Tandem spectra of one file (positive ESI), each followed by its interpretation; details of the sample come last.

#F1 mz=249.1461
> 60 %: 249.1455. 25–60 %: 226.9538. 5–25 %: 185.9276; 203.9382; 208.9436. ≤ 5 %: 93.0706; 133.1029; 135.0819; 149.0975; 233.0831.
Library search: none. No confident formula. Fragments with one fitting formula: 93.0706 C7H9+. It comes off at 3.1 min.

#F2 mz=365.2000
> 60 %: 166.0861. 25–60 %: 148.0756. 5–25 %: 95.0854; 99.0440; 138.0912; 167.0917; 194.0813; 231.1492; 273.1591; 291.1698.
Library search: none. No confident formula. Fragments with one fitting formula: 95.0854 C7H11+. It comes off at 3.2 min.

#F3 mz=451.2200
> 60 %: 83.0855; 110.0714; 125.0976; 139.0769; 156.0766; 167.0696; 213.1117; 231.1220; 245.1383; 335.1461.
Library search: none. No confident formula. Fragments with one fitting formula: 83.0855 C6H11+. It comes off at 3.1 min.

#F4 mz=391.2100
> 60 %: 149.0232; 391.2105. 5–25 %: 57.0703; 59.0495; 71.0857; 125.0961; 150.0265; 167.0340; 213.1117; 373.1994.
Tentative composition C20H32NaO6+. It comes off at 3.2 min.

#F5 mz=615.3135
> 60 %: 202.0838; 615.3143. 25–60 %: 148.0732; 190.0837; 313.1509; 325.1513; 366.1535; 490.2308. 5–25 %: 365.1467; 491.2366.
Tentatively Urobilinogen, CCC1=C(C)C(Cc2[nH]c(Cc3[nH]c(CC4NC(=O)C(C)=C4CC)c(C)c3CCC(=O)O)c(CCC(=O)O)c2C)NC1=O (C33H44N4O6, [M+Na]+). Likely class: Tetrapyrroles and derivatives. It comes off at 3.1 min.
Candidates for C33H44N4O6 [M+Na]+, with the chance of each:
  Urobilinogen, CCC1=C(C)C(Cc2[nH]c(Cc3[nH]c(CC4NC(=O)C(C)=C4CC)c(C)c3CCC(=O)O)c(CCC(=O)O)c2C)NC1=O (64%)
  CCC1=C(C)C(Cc2[nH]c(Cc3[nH]c(CC4NC(=O)C(CC)=C4C)c(C)c3CCC(=O)O)c(CCC(=O)O)c2C)NC1=O (4%)
  other (32%)

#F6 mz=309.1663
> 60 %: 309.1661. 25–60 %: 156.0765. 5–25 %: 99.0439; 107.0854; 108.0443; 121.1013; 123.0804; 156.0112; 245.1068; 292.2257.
Tentative composition C15H26NaO5+. The call may need more than this one scan. It comes off at 3.1 min.

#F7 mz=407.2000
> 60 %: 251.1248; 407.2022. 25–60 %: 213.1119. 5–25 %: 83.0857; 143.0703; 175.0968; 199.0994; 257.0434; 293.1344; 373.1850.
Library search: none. No confident formula. Fragments with one fitting formula: 83.0857 C6H11+. It comes off at 3.2 min.

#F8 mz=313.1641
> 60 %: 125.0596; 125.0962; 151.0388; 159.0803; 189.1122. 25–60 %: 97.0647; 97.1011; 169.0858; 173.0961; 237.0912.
Ion C16H25O6+, likely [M+H]+ of C16H24O6; structure open. It comes off at 3.2 min.

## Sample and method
Organism or sample type: Homo sapiens
Mass spectrometer: Q Exactive
Preparation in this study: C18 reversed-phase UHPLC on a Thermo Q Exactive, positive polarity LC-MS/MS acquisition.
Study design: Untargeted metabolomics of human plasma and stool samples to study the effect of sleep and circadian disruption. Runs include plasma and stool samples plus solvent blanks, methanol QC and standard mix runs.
Material: feces
Method: C18 RP-UHPLC, positive mode, Q Exactive
Dataset: ONR HumanStudy
Tags: Sleep
Accession: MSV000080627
